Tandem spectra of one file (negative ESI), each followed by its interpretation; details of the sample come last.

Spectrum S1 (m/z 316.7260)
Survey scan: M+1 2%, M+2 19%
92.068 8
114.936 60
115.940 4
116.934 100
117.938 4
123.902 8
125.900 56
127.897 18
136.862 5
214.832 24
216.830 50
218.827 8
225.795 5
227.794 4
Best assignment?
Reads as inorganic or metal-containing ion. Confidence 0.80. Elutes at 723 s. Energy setting: 77.

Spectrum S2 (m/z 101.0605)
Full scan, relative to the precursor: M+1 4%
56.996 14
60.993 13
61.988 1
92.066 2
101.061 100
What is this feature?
Ion formula probably C5H9O2-. Elutes at 724 s. Energy setting: 77.

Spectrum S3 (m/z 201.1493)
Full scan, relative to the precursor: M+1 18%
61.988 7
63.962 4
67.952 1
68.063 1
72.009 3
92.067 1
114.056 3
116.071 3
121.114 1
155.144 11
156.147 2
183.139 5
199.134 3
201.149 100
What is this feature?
Ion formula C11H21O3-; adduct and structure open. Elutes at 725 s. Energy setting: 77.

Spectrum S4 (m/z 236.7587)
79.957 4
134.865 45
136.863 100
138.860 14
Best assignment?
Reads as inorganic or metal-containing ion. Confidence 0.80. Elutes at 725 s. Energy setting: 77.

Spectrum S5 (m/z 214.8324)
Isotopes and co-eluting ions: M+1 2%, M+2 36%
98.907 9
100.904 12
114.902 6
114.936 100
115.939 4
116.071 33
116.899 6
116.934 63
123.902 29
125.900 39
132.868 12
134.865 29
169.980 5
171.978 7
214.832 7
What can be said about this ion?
Reads as inorganic or metal-containing ion. Confidence 0.80. Elutes at 725 s. Energy setting: 77.

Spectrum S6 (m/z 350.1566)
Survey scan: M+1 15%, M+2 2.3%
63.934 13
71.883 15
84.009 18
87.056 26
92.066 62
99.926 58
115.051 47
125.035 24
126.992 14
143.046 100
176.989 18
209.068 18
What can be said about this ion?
No confident formula. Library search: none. Elutes at 726 s. Energy setting: 77.

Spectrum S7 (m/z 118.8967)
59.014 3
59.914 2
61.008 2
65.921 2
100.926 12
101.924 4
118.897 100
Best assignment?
Reads as inorganic or metal-containing ion. Confidence 0.65. Elutes at 728 s. Energy setting: 77.

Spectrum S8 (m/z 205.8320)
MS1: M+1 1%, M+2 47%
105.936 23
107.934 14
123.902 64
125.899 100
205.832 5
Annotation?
Reads as inorganic or metal-containing ion. Confidence 0.80. Elutes at 729 s. Energy setting: 77.

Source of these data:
MS platform: Thermo Q Exactive Orbitrap
Run details: method: MS/MS negative mode; run type: pooled QC; chromatography: HILIC; SeQuant ZIC-pHILIC (150 x 4.2 mm, 5 um); material: Cultured cells
Title: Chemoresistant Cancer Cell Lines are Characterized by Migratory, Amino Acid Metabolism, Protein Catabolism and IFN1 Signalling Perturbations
